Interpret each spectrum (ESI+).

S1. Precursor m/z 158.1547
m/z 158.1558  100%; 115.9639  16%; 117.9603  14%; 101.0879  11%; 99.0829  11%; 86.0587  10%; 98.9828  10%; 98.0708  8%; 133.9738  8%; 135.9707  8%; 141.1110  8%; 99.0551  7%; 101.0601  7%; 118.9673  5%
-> Best ion formula, uncertain: C9H20NO+. This scan alone may not settle the call. Elutes at 9.8 min.

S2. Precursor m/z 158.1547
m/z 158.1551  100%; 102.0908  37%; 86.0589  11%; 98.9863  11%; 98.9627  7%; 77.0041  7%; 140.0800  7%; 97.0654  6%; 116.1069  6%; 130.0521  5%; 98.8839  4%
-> Likely formula C9H19NO ([M+H]+, ion C9H20NO+). Elutes at 9.8 min.

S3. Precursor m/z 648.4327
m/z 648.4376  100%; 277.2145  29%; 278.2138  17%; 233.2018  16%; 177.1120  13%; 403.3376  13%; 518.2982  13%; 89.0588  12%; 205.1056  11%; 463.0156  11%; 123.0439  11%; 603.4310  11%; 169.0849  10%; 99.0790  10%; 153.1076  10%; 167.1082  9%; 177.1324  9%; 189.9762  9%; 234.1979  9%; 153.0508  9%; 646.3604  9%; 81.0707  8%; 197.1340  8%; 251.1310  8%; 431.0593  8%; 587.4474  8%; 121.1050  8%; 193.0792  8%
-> Best ion formula, uncertain: C33H62NO11+. This spectrum alone may not be enough to confirm it. Elutes at 9.8 min.

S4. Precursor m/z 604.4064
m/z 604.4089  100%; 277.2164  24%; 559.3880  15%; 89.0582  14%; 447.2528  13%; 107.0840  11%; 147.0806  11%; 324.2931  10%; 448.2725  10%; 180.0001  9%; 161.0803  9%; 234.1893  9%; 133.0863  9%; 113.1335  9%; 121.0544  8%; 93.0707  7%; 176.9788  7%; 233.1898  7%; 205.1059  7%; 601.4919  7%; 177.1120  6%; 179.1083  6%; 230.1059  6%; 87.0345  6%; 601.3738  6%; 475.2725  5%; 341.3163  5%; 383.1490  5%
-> Small ions: 113.1335 C8H17+, 93.0707 C7H9+. Elutes at 9.8 min.

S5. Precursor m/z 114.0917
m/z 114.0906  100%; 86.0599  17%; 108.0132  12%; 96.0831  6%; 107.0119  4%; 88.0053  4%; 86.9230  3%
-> Likely formula C6H11NO ([M+H]+, ion C6H12NO+). Elutes at 9.7 min.

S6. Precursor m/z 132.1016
m/z 86.0962  100% C5H12N+ (loss of CH2O2); 132.1011  33% C6H14NO2+ precursor; 97.0101  18%; 92.9036  16%; 115.9619  15%; 106.0634  8%; 111.0192  8%; 88.0021  8%; 104.9259  7%; 117.9604  7%
-> [M+H]+ of C6H13NO2; a weak lead is Leucine, CC(C)CC(N)C(=O)O or something close to it. Likely class: Carboxylic acids and derivatives. Confidence 0.51. Elutes at 9.8 min.
Possible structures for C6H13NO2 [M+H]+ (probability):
- Leucine, CC(C)CC(N)C(=O)O (0.51)
- Isoleucine, CCC(C)C(N)C(=O)O (0.07)
- none of these (0.42)

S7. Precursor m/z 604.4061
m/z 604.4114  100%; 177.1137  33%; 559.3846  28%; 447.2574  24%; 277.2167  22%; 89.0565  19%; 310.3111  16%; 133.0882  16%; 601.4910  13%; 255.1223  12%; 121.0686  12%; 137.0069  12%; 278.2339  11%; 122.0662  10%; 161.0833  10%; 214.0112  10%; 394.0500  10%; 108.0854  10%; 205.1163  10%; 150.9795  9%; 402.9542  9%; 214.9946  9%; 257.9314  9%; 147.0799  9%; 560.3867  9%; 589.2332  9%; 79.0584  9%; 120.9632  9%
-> Neutral losses: CH3NO to 559.3846. Elutes at 9.7 min.

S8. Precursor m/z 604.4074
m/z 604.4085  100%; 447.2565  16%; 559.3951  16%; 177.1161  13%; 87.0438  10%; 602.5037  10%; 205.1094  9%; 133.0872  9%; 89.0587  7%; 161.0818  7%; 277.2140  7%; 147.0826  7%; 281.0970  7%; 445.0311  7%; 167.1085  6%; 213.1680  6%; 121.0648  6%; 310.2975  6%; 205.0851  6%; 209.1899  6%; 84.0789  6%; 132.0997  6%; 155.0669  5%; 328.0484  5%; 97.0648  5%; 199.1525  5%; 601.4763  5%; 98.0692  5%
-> Best ion formula, uncertain: C28H62NO10S+. This spectrum alone may not be enough to confirm it. Elutes at 9.8 min.

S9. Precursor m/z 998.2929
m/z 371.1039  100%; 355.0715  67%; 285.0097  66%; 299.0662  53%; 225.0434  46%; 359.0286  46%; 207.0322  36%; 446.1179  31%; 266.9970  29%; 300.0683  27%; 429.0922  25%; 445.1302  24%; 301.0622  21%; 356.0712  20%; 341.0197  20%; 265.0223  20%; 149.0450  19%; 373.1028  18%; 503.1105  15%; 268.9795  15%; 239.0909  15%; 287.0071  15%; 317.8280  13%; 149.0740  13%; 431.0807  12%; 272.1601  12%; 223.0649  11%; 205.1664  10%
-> Reads as siloxane background ion. Confidence 0.95. Elutes at 9.7 min.

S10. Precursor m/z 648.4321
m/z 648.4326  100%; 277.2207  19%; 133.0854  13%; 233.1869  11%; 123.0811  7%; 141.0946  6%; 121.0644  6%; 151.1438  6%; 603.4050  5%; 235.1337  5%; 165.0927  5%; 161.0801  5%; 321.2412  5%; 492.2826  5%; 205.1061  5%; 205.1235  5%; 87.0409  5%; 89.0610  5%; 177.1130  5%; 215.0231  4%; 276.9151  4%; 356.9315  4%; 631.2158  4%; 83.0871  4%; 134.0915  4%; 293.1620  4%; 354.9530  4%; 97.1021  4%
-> Best ion formula, uncertain: C33H62NO11+. This spectrum alone may not be enough to confirm it. Elutes at 9.7 min.

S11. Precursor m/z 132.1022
m/z 86.0966  100% C5H12N+ (loss of CH2O2); 106.0153  28%; 132.1024  25% C6H14NO2+ precursor; 115.9618  17%; 86.0799  14%; 78.9967  10%; 87.1018  9%; 89.0008  9%; 119.9567  9%; 75.9456  9%; 88.0046  8%; 86.0649  8%; 121.9596  8%; 96.9371  7%; 98.0072  7%; 88.0407  5%; 105.0262  2%
-> Likely formula C6H13NO2 ([M+H]+, ion C6H14NO2+). Likely class: Carboxylic acids and derivatives. This scan alone may not settle the call. Confidence 0.90. Elutes at 9.8 min.
Possible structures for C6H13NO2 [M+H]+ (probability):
- Leucine, CC(C)CC(N)C(=O)O (0.41)
- Isoleucine, CCC(C)C(N)C(=O)O (0.04)
- none of these (0.55)

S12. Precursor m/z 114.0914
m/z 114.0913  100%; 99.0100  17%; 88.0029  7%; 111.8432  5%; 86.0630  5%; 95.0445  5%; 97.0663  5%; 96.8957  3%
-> Best ion formula, uncertain: C6H12NO+. Elutes at 9.7 min.

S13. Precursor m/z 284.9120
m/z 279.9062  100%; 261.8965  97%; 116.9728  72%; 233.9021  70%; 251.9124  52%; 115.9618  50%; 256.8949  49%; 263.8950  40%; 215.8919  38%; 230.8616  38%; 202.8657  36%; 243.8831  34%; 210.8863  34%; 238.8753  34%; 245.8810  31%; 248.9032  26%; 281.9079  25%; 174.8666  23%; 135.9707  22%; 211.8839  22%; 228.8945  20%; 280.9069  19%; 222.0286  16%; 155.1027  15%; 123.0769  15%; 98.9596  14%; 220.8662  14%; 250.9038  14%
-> Reads as inorganic or metal-containing ion. Confidence 0.65. Elutes at 9.8 min.

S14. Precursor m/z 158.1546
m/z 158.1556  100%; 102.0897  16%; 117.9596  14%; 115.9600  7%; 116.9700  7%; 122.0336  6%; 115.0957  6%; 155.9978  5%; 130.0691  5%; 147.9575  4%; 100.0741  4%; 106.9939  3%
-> Best ion formula, uncertain: C9H20NO+. This scan alone may not settle the call. Elutes at 9.8 min.

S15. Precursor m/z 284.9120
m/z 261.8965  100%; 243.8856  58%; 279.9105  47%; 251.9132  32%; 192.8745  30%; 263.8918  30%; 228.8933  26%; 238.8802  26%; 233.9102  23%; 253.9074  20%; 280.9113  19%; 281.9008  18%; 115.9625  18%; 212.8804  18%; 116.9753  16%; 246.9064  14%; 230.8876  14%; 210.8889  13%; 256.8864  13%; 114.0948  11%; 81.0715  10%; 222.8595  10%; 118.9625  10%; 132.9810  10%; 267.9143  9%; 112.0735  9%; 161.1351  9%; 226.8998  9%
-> Reads as inorganic or metal-containing ion. Confidence 0.65. Elutes at 9.8 min.

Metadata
Instrument: maXis
Run type: blank
Title: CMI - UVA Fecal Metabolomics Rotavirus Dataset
